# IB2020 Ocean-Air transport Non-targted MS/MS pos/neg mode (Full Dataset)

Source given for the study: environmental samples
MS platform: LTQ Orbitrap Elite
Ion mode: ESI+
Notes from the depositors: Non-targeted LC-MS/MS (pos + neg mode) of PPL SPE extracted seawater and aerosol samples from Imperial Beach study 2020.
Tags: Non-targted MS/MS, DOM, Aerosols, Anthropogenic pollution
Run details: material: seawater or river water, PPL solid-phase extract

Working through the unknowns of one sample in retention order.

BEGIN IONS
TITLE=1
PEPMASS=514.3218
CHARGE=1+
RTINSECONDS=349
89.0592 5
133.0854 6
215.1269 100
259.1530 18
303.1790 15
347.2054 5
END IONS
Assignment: Ion C23H48NO11+, likely [M+NH4]+ of C23H44O11; structure open.
Candidates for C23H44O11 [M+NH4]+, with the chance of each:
O=C(O)CCCCCCCC(=O)OCCOCCOCCOCCOCCOCCOCCO (in silico): 0.15
O=C(CCCCCCCC(=O)OCCOCCOCCOCCO)OCCOCCOCCO (in silico): 0.07
not listed: 0.78
Fragment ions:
m/z 89.0592 C4H9O2+
m/z 215.1269 C11H19O4+
m/z 259.1530 C13H23O5+

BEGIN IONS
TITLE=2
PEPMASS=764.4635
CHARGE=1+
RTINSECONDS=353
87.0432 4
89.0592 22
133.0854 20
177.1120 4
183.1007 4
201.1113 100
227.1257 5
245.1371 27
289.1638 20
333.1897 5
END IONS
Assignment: Ion C34H70NO17+, likely [M+NH4]+ of C34H66O17; structure open.
Candidates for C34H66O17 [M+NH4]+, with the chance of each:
O=C(O)CCCCCCC(=O)OCCOCCOCCOCCOCCOCCOCCOCCOCCOCCOCCOCCOCCO (in silico): 0.15
not listed: 0.85
Fragment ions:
m/z 89.0592 C4H9O2+
m/z 177.1120 C8H17O4+
m/z 183.1007 C10H15O3+
m/z 201.1113 C10H17O4+
m/z 245.1371 C12H21O5+
m/z 289.1638 C14H25O6+
m/z 333.1897 C16H29O7+

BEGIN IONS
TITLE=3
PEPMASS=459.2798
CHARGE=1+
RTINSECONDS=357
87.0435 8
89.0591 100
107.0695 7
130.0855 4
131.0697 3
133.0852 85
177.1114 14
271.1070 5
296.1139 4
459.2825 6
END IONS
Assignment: [M+H]+ of C20H42O11, probably decaethylene glycol, OCCOCCOCCOCCOCCOCCOCCOCCOCCOCCO.
Candidates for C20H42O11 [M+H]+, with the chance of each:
decaethylene glycol, OCCOCCOCCOCCOCCOCCOCCOCCOCCOCCO: 0.71
not listed: 0.29
Fragment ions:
m/z 87.0435 C4H7O2+
m/z 89.0591 C4H9O2+ (*CCOCCO)
m/z 107.0695 C4H11O3+ (*OCCOCCO)
m/z 177.1114 C8H17O4+ (*CCOCCOCCOCCO)
m/z 459.2825 precursor

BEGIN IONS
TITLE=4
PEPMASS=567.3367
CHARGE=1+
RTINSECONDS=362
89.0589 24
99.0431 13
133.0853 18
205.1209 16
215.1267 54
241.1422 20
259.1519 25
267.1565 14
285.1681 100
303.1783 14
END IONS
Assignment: Best ion formula, uncertain: C27H51O12+.
Fragment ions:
m/z 89.0589 C4H9O2+
m/z 99.0431 C5H7O2+
m/z 205.1209 C13H17O2+
m/z 215.1267 C11H19O4+
m/z 241.1422 C13H21O4+
m/z 259.1519 C13H23O5+
m/z 285.1681 C15H25O5+
m/z 303.1783 C15H27O6+

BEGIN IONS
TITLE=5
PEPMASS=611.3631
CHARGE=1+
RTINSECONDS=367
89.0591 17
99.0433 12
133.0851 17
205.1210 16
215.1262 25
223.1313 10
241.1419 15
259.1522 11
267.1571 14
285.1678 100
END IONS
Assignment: Best ion formula, uncertain: C29H55O13+. This ion alone may not settle the call.
Fragment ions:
m/z 89.0591 C4H9O2+
m/z 99.0433 C5H7O2+
m/z 205.1210 C13H17O2+
m/z 215.1262 C11H19O4+
m/z 223.1313 C13H19O3+
m/z 241.1419 C13H21O4+
m/z 259.1522 C13H23O5+
m/z 267.1571 C15H23O4+
m/z 285.1678 C15H25O5+

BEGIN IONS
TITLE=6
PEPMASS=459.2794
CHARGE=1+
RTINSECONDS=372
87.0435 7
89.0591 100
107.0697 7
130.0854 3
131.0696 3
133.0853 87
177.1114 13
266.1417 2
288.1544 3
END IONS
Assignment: [M+H]+ of C20H42O11, probably decaethylene glycol, OCCOCCOCCOCCOCCOCCOCCOCCOCCOCCO.
Candidates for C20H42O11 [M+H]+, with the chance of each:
decaethylene glycol, OCCOCCOCCOCCOCCOCCOCCOCCOCCOCCO: 0.71
not listed: 0.29
Fragment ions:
m/z 87.0435 C4H7O2+
m/z 89.0591 C4H9O2+ (*CCOCCO)
m/z 107.0697 C4H11O3+ (*OCCOCCO)
m/z 177.1114 C8H17O4+ (*CCOCCOCCOCCO)

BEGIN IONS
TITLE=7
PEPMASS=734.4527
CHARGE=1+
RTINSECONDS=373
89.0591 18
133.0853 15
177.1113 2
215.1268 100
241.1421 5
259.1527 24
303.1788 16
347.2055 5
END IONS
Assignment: Ion C33H68NO16+, likely [M+NH4]+ of C33H64O16; structure open.
Fragment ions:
m/z 89.0591 C4H9O2+
m/z 215.1268 C11H19O4+
m/z 241.1421 C13H21O4+
m/z 259.1527 C13H23O5+
m/z 303.1788 C15H27O6+
m/z 347.2055 C17H31O7+

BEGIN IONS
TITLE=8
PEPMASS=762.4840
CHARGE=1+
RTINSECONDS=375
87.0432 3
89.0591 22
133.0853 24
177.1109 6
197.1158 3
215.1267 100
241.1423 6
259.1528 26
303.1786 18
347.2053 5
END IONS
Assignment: Ion C35H72NO16+, likely [M+NH4]+ of C35H68O16; structure open.
Fragment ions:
m/z 89.0591 C4H9O2+
m/z 177.1109 C8H17O4+
m/z 215.1267 C11H19O4+
m/z 241.1423 C13H21O4+
m/z 259.1528 C13H23O5+
m/z 303.1786 C15H27O6+
m/z 347.2053 C17H31O7+

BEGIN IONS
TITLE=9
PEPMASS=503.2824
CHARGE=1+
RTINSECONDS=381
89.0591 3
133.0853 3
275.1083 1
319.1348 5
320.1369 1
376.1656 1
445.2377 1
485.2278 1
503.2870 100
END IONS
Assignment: Ranked ion formulas (unconfirmed): C23H44NaO10+ (score 0.61, explains 78%). If right, neutral C23H44O10, [M+Na]+. Under C23H44NaO10+: fragments: 445.2377 C20H38NaO9+, 319.1348 C12H24NaO8+, 275.1083 C10H20NaO7+, 89.0591 C4H9O2+. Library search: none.

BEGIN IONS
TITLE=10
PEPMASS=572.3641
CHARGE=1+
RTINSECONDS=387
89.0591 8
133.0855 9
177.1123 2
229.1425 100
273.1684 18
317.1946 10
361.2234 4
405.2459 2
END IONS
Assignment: [M+NH4]+ of C26H50O12; best candidate, uncertain: O=C(CCCCCCCCC(=O)OCCOCCOCCOCCO)OCCOCCOCCOCCO.
Candidates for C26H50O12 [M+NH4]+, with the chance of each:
O=C(CCCCCCCCC(=O)OCCOCCOCCOCCO)OCCOCCOCCOCCO: 0.67
not listed: 0.33
Fragment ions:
m/z 89.0591 C4H9O2+
m/z 229.1425 C12H21O4+
m/z 273.1684 C14H25O5+

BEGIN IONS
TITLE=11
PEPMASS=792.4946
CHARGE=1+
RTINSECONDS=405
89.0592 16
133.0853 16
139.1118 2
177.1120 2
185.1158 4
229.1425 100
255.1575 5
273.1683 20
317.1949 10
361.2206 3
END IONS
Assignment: Ion C36H74NO17+, likely [M+NH4]+ of C36H70O17; structure open.
Fragment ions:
m/z 89.0592 C4H9O2+
m/z 229.1425 C12H21O4+
m/z 255.1575 C14H23O4+
m/z 273.1683 C14H25O5+
m/z 317.1949 C16H29O6+

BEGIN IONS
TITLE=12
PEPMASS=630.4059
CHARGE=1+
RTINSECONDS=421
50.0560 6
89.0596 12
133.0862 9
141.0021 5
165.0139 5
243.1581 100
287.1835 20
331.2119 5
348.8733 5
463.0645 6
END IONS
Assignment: Ion C29H60NO13+, likely [M+NH4]+ of C29H56O13; structure open. This scan alone may not settle the call.
Candidates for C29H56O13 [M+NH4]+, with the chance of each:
O=C(O)CCCCCCCCCC(=O)OCCOCCOCCOCCOCCOCCOCCOCCOCCO (in silico): 0.11
not listed: 0.89
Fragment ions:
m/z 89.0596 C4H9O2+
m/z 141.0021 C2H5O7+
m/z 243.1581 C13H23O4+
m/z 287.1835 C15H27O5+

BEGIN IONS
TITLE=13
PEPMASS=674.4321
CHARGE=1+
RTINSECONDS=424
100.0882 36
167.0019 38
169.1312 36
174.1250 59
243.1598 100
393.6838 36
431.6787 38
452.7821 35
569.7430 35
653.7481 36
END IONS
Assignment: Composition C31H64NO14+; not identified further. This scan alone may not settle the call.

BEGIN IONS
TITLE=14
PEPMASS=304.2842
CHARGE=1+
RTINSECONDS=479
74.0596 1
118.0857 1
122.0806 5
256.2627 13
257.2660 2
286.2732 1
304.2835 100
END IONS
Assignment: Tentatively N,N-bis(2-hydroxyethyl)tridecan-1-amine oxide, CCCCCCCCCCCCC[N+]([O-])(CCO)CCO or a related isomer (C17H37NO3, [M+H]+).
Candidates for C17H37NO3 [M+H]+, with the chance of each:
N,N-bis(2-hydroxyethyl)tridecan-1-amine oxide, CCCCCCCCCCCCC[N+]([O-])(CCO)CCO: 0.69
not listed: 0.31
Fragment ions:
m/z 74.0596 C3H8NO+
m/z 118.0857 C5H12NO2+
m/z 122.0806 C4H12NO3+
m/z 256.2627 C16H34NO+ loss of CH4O2
m/z 286.2732 C17H36NO2+ loss of H2O
m/z 304.2835 precursor

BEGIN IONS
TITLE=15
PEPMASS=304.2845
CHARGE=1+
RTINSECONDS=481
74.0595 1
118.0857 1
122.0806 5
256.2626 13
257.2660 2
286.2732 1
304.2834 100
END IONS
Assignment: Tentatively N,N-bis(2-hydroxyethyl)tridecan-1-amine oxide, CCCCCCCCCCCCC[N+]([O-])(CCO)CCO or a related isomer (C17H37NO3, [M+H]+).
Candidates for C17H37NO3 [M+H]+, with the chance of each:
N,N-bis(2-hydroxyethyl)tridecan-1-amine oxide, CCCCCCCCCCCCC[N+]([O-])(CCO)CCO: 0.69
not listed: 0.31
Fragment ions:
m/z 74.0595 C3H8NO+
m/z 118.0857 C5H12NO2+
m/z 122.0806 C4H12NO3+
m/z 256.2626 C16H34NO+ loss of CH4O2
m/z 286.2732 C17H36NO2+ loss of H2O
m/z 304.2834 precursor

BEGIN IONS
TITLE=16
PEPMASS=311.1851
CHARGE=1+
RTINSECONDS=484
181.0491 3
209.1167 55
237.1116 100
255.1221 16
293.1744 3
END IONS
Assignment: Ion C17H27O5+, likely [M+H]+ of C17H26O5; structure open.
Fragment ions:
m/z 209.1167 C12H17O3+
m/z 237.1116 C13H17O4+ loss of C4H10O
m/z 255.1221 C13H19O5+ loss of C4H8

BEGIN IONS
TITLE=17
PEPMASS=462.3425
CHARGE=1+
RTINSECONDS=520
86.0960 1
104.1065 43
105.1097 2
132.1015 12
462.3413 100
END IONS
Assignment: Tentatively LDGCC 14:0, CCCCCCCCCCCCCC(=O)OCC(O)COC(OCC[N+](C)(C)C)C(=O)[O-] or a related isomer (C24H47NO7, [M+H]+).
Candidates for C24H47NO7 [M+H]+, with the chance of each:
LDGCC 14:0, CCCCCCCCCCCCCC(=O)OCC(O)COC(OCC[N+](C)(C)C)C(=O)[O-]: 0.63
not listed: 0.37
Fragment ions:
m/z 104.1065 C5H14NO+
m/z 132.1015 C6H14NO2+
m/z 462.3413 precursor

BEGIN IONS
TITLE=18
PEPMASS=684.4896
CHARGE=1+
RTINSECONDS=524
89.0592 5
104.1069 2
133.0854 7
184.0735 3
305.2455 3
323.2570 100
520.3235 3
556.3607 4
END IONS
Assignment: Low-mass fragments fit 89.0592 C4H9O2+. No confident formula. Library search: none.

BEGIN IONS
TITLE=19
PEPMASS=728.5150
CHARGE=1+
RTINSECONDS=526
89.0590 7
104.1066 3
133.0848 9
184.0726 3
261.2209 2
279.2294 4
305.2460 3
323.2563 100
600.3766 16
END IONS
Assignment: Low-mass fragments fit 89.0590 C4H9O2+. No confident formula. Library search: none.

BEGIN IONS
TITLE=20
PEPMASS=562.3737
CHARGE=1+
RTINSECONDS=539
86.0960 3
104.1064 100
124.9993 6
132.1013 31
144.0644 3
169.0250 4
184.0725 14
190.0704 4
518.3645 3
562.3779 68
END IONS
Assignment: Low-mass fragments fit 132.1013 C6H14NO2+, 104.1064 C5H14NO+. Often a marker: 104.1064 (choline); isomers are possible. No confident formula. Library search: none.

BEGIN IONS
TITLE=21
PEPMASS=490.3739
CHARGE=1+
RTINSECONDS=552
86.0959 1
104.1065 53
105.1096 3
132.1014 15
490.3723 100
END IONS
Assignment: Likely LDGCC 16:0, CCCCCCCCCCCCCCCC(=O)OCC(O)COC(OCC[N+](C)(C)C)C(=O)[O-] or a close isomer (C26H51NO7, [M+H]+).
Candidates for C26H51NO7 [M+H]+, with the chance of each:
LDGCC 16:0, CCCCCCCCCCCCCCCC(=O)OCC(O)COC(OCC[N+](C)(C)C)C(=O)[O-]: 0.84
not listed: 0.16
Fragment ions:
m/z 104.1065 C5H14NO+
m/z 132.1014 C6H14NO2+
m/z 490.3723 precursor

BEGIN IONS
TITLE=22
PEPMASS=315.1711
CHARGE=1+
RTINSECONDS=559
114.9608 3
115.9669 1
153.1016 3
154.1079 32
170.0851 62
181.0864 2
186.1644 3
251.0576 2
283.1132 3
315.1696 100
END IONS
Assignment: Low-mass fragments fit 154.1079 C6H12N5+, 153.1016 C8H13N2O+. No confident formula. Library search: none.

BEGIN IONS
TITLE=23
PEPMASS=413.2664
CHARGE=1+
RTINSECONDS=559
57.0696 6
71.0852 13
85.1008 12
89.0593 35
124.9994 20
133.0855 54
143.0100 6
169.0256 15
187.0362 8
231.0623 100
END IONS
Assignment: Tentatively 2-[2-(2-tridecoxyethoxy)ethoxy]ethyl dihydrogen phosphate, CCCCCCCCCCCCCOCCOCCOCCOP(=O)(O)O or a related isomer (C19H41O7P, [M+H]+). Class: Organic phosphoric acids and derivatives.
Candidates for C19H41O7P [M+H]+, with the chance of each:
2-[2-(2-tridecoxyethoxy)ethoxy]ethyl dihydrogen phosphate, CCCCCCCCCCCCCOCCOCCOCCOP(=O)(O)O: 0.37
CC(C)CCCCCCCCCCOCCOCCOCCOP(=O)(O)O: 0.23
CCCCCCCCCCCCCOP(=O)(O)OCCOCCOCCO: 0.03
not listed: 0.37
Fragment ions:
m/z 57.0696 C4H9+
m/z 71.0852 C5H11+
m/z 85.1008 C6H13+
m/z 89.0593 C4H9O2+
m/z 124.9994 C2H6O4P+
m/z 143.0100 C2H8O5P+
m/z 169.0256 C4H10O5P+
m/z 187.0362 C4H12O6P+
m/z 231.0623 C6H16O7P+

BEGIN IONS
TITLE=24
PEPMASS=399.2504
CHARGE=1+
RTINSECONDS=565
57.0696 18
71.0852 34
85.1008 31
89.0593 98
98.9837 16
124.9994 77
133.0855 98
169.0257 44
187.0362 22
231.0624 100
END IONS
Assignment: Tentatively 2-[2-(2-dodecoxyethoxy)ethoxy]ethyl dihydrogen phosphate, CCCCCCCCCCCCOCCOCCOCCOP(=O)(O)O or a related isomer (C18H39O7P, [M+H]+).
Candidates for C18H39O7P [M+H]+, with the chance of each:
2-[2-(2-dodecoxyethoxy)ethoxy]ethyl dihydrogen phosphate, CCCCCCCCCCCCOCCOCCOCCOP(=O)(O)O: 0.39
not listed: 0.61
Fragment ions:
m/z 57.0696 C4H9+
m/z 71.0852 C5H11+
m/z 85.1008 C6H13+
m/z 89.0593 C4H9O2+
m/z 98.9837 H4O4P+
m/z 124.9994 C2H6O4P+
m/z 169.0257 C4H10O5P+
m/z 187.0362 C4H12O6P+
m/z 231.0624 C6H16O7P+

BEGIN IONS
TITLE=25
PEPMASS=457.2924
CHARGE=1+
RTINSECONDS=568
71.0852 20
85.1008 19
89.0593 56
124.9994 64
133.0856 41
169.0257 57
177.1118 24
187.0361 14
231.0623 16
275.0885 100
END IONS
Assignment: Tentatively CCCCCCCCCCCCCOCCOCCOCCOCCOP(=O)(O)O or a related isomer (C21H45O8P, [M+H]+).
Candidates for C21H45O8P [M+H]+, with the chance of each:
CCCCCCCCCCCCCOCCOCCOCCOCCOP(=O)(O)O: 0.32
CC(C)CCCCCCCCCCOCCOCCOCCOCCOP(=O)(O)O (in silico): 0.03
not listed: 0.65
Fragment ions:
m/z 71.0852 C5H11+
m/z 85.1008 C6H13+
m/z 89.0593 C4H9O2+
m/z 124.9994 C2H6O4P+
m/z 169.0257 C4H10O5P+
m/z 177.1118 C8H17O4+
m/z 187.0361 C4H12O6P+
m/z 231.0623 C6H16O7P+
m/z 275.0885 C8H20O8P+

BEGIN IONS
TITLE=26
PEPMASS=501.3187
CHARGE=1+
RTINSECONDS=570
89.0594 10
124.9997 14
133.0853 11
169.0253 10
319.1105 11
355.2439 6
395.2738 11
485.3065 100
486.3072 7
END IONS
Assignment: Composition C23H50O9P+; not identified further. This scan alone may not settle the call.

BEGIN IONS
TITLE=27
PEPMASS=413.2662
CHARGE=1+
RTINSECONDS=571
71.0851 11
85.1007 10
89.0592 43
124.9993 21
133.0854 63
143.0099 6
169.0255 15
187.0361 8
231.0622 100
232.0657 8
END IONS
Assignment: Tentatively 2-[2-(2-tridecoxyethoxy)ethoxy]ethyl dihydrogen phosphate, CCCCCCCCCCCCCOCCOCCOCCOP(=O)(O)O or a related isomer (C19H41O7P, [M+H]+).
Candidates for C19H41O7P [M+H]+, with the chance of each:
2-[2-(2-tridecoxyethoxy)ethoxy]ethyl dihydrogen phosphate, CCCCCCCCCCCCCOCCOCCOCCOP(=O)(O)O: 0.37
CC(C)CCCCCCCCCCOCCOCCOCCOP(=O)(O)O: 0.23
CCCCCCCCCCCCCOP(=O)(O)OCCOCCOCCO: 0.03
not listed: 0.37
Fragment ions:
m/z 71.0851 C5H11+
m/z 85.1007 C6H13+
m/z 89.0592 C4H9O2+
m/z 124.9993 C2H6O4P+
m/z 143.0099 C2H8O5P+
m/z 169.0255 C4H10O5P+
m/z 187.0361 C4H12O6P+
m/z 231.0622 C6H16O7P+

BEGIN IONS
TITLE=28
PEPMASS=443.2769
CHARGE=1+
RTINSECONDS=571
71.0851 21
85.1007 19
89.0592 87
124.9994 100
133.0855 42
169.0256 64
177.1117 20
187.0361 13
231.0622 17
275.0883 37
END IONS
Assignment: Tentatively CCCCCCCCCCCCOCCOCCOCCOCCOP(=O)(O)O or a related isomer (C20H43O8P, [M+H]+).
Candidates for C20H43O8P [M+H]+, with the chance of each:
CCCCCCCCCCCCOCCOCCOCCOCCOP(=O)(O)O: 0.65
not listed: 0.35
Fragment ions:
m/z 71.0851 C5H11+
m/z 85.1007 C6H13+
m/z 89.0592 C4H9O2+
m/z 124.9994 C2H6O4P+
m/z 169.0256 C4H10O5P+
m/z 177.1117 C8H17O4+
m/z 187.0361 C4H12O6P+
m/z 231.0622 C6H16O7P+
m/z 275.0883 C8H20O8P+

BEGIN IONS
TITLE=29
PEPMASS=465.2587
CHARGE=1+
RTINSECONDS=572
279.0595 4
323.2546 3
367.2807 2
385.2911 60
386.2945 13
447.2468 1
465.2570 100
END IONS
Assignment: Likely CCCCCCCCCCCCOCCOCCOCCOCCOP(=O)(O)O or a close isomer (C20H43O8P, [M+Na]+). Class: Organic phosphoric acids and derivatives.
Candidates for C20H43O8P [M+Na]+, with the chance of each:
CCCCCCCCCCCCOCCOCCOCCOCCOP(=O)(O)O: 0.72
not listed: 0.28
Fragment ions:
m/z 279.0595 C8H17NaO7P+
m/z 323.2546 C18H36NaO3+
m/z 385.2911 C20H42NaO5+ loss of HPO3
m/z 465.2570 precursor

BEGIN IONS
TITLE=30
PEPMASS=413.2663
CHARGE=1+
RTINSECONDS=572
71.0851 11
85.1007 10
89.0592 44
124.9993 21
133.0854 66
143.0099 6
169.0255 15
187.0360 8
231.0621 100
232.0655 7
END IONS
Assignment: Tentatively 2-[2-(2-tridecoxyethoxy)ethoxy]ethyl dihydrogen phosphate, CCCCCCCCCCCCCOCCOCCOCCOP(=O)(O)O or a related isomer (C19H41O7P, [M+H]+).
Candidates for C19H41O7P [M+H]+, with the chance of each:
2-[2-(2-tridecoxyethoxy)ethoxy]ethyl dihydrogen phosphate, CCCCCCCCCCCCCOCCOCCOCCOP(=O)(O)O: 0.37
CC(C)CCCCCCCCCCOCCOCCOCCOP(=O)(O)O: 0.23
CCCCCCCCCCCCCOP(=O)(O)OCCOCCOCCO: 0.03
not listed: 0.37
Fragment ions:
m/z 71.0851 C5H11+
m/z 85.1007 C6H13+
m/z 89.0592 C4H9O2+
m/z 124.9993 C2H6O4P+
m/z 143.0099 C2H8O5P+
m/z 169.0255 C4H10O5P+
m/z 187.0360 C4H12O6P+
m/z 231.0621 C6H16O7P+
